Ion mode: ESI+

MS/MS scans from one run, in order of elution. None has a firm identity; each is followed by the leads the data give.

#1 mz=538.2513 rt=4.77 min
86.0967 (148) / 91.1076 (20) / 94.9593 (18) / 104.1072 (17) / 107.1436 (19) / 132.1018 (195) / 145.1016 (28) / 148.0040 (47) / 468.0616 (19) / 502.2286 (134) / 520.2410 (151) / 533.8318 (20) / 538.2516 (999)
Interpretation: Mass differences fit H2O to 520.2410, 2 H2O to 502.2286. Tentative composition C30H34F2N3O4+. This scan alone may not settle the call. Estimated probability 0.67.
Ranked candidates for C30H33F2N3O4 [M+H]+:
CC(C)(O)c1ccc(CN2CCC(c3ccc4ncc(C5CCC(=O)NC5=O)cc4c3F)C(C)(O)C2)cc1F 0.07
Cc1cccc(C(F)F)c1Oc1ccc(C(C)(C)O)cc1-c1cn(C)c(=O)c2[nH]c(C(=O)NC(C)(C)C)cc12 0.04
something else 0.89

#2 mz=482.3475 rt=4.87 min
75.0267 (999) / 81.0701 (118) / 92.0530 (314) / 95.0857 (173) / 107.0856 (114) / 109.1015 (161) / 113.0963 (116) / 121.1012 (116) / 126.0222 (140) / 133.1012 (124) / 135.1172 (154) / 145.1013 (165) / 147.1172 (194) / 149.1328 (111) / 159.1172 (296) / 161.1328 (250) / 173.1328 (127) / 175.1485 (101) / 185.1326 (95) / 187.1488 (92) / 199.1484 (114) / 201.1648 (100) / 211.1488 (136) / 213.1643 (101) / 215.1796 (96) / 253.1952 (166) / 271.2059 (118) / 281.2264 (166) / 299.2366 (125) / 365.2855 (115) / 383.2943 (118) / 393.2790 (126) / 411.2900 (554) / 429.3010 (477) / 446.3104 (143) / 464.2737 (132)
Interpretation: Ion C27H48NO6+, likely [M+NH4]+ of C27H44O6; structure open. Class: Steroids and steroid derivatives. This scan alone may not settle the call. Estimated probability 0.88.

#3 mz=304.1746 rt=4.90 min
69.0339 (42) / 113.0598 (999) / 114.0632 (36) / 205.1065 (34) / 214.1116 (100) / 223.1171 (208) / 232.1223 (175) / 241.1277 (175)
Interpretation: Likely C=C(C)C(=O)OCCOCCOCCOC(=O)C(=C)C (C14H22O6, [M+NH4]+). Estimated probability 0.70.
Ranked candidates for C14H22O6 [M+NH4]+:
C=C(C)C(=O)OCCOCCOCCOC(=O)C(=C)C 0.70
something else 0.30

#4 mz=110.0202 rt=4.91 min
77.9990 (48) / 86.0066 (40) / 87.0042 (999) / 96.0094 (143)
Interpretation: Probably not a sample metabolite as such: magnesium adduct ion, MgC2H4N3O+. Estimated probability 0.92.

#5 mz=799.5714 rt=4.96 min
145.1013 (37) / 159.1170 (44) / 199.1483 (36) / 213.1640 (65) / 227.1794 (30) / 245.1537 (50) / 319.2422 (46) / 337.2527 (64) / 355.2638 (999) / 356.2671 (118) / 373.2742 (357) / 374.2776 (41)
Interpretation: Tentative composition C48H79O9+. Another ion of the same compound would help confirm this. Estimated probability 0.88.

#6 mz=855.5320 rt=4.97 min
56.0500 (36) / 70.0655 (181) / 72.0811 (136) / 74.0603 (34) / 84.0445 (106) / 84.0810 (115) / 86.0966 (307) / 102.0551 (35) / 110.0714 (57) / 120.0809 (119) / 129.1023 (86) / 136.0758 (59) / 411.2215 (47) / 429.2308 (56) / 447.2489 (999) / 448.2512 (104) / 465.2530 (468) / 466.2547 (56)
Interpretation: By mass alone: 136.0758 C8H10NO+, 120.0809 C8H10N+, 86.0966 C5H12N+, 84.0810 C5H10N+, 84.0445 C4H6NO+, 72.0811 C4H10N+, 70.0655 C4H8N+. Commonly read as 86.0966 (leucine or isoleucine immonium), 70.0655 (proline immonium), though other structures fit. No formula scored well. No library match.

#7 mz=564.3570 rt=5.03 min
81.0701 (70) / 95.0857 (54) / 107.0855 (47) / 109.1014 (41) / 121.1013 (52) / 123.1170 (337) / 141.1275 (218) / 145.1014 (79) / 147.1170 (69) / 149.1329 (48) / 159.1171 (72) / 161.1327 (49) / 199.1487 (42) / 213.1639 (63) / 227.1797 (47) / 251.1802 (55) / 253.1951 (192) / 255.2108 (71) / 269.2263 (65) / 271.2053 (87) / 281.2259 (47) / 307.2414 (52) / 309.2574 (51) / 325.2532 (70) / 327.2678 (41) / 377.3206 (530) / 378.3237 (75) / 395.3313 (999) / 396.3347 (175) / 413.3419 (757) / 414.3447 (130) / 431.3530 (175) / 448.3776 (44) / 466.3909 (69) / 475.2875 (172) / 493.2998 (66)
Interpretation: Fragments: 475.2875 C28H43O4S+, 253.1951 C19H25+, 141.1275 C9H17O+, 123.1170 C9H15+. Ion C28H54NO8S+, likely [M+NH4]+ of C28H50O8S; structure open.

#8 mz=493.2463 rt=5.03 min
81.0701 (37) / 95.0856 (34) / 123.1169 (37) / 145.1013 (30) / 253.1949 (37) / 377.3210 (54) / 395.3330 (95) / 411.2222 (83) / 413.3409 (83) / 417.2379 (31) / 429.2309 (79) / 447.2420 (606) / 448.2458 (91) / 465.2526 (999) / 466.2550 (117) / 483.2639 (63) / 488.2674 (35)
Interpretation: Mass differences fit CO to 465.2526, CH2O2 to 447.2420. No formula scored well. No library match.

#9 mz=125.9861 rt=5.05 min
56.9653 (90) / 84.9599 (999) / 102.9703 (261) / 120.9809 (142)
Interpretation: Probably not a sample metabolite as such: calcium adduct ion, CaC3H4NO2+. Estimated probability 0.65.

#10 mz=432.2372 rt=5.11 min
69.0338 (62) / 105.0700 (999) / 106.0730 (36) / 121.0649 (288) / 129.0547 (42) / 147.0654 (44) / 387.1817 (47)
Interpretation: Peaks explained: 121.0649 C8H9O+, 105.0700 C8H9+, 69.0338 C4H5O+. Tentative composition C24H34NO6+. Estimated probability 0.85.

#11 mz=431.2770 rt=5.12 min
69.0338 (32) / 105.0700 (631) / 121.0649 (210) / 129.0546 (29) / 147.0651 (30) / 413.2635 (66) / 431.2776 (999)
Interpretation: Tentatively cholic acid, CC(CCC(=O)O)C1CCC2C3C(O)CC4CC(O)CCC4(C)C3CC(O)C12C or a related isomer (C24H40O5, [M+Na]+). This scan alone may not settle the call. Estimated probability 0.52.
Ranked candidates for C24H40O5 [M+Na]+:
cholic acid, CC(CCC(=O)O)C1CCC2C3C(O)CC4CC(O)CCC4(C)C3CC(O)C12C 0.08
Muricholic acid, CC(CCC(=O)O)C1CCC2C3C(O)C(O)C4CC(O)CCC4(C)C3CCC12C 0.06
6a,12a-Dihydroxylithocholic acid, CC(CCC(=O)O)C1CCC2C3CC(O)C4CC(O)CCC4(C)C3CC(O)C12C 0.05
3alpha,11beta,12beta-Trihydroxy-5beta-cholan-24-oic Acid, CC(CCC(=O)O)C1CCC2C3CCC4CC(O)CCC4(C)C3C(O)C(O)C12C 0.04
1,3,12-Trihydroxycholan-24-oic acid, CC(CCC(=O)O)C1CCC2C3CCC4CC(O)CC(O)C4(C)C3CC(O)C12C 0.03
something else 0.74

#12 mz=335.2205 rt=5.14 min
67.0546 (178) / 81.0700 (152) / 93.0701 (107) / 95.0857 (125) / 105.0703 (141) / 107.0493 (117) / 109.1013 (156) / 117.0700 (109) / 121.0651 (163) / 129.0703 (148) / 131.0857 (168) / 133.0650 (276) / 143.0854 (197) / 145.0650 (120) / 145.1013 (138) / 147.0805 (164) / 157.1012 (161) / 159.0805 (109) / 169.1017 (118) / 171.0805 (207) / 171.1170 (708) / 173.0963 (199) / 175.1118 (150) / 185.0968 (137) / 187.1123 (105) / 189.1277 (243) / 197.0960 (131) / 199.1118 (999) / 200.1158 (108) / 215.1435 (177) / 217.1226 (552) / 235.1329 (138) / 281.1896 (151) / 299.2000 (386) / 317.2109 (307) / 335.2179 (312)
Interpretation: Mass differences fit H2O to 317.2109, 2 H2O to 299.2000, 3 H2O to 281.1896. Fragments: 317.2109 C20H29O3+, 299.2000 C20H27O2+, 217.1226 C14H17O2+, 171.1170 C13H15+. Ion formula C20H31O4+; adduct and structure open. Estimated probability 1.00.
Ranked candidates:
delta-12-PGJ2 (LMFA03010020), CCCCCC(O)CC=C1C(=O)C=CC1CC=CCCCC(=O)O as [M+H]+ 0.35
delta-12-Prostaglandin D2, CCCCCC(O)CC=C1C(=O)CC(O)C1CC=CCCCC(=O)O as [M+H-H2O]+ 0.14
something else 0.51

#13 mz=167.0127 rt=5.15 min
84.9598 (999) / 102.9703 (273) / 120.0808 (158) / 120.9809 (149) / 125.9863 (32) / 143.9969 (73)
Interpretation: Probably not a sample metabolite as such: calcium adduct ion, CaC5H7N2O2+. Estimated probability 0.86.

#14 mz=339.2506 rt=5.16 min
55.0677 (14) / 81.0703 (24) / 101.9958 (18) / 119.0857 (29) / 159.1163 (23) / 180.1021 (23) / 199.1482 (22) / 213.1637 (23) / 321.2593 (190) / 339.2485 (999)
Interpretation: By mass alone: 119.0857 C9H11+, 81.0703 C6H9+. No formula scored well. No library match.

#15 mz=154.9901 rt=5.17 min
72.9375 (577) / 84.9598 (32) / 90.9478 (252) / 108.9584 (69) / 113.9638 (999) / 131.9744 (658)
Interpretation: Likely inorganic or metal-containing ion. Estimated probability 0.80.

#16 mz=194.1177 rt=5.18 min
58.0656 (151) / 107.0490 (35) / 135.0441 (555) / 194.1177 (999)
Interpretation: Mass differences fit C3H9N to 135.0441. Peaks explained: 135.0441 C8H7O2+, 107.0490 C7H7O+, 58.0656 C3H8N+. Tentatively (4-carboxyphenyl)methyl-trimethylazanium, C[N+](C)(C)Cc1ccc(C(=O)O)cc1 (C11H16NO2, [M]+). Estimated probability 0.58.
Ranked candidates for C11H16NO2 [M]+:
(4-carboxyphenyl)methyl-trimethylazanium, C[N+](C)(C)Cc1ccc(C(=O)O)cc1 0.58
(3-carboxyphenyl)methyl-trimethylazanium, C[N+](C)(C)Cc1cccc(C(=O)O)c1 0.06
something else 0.36
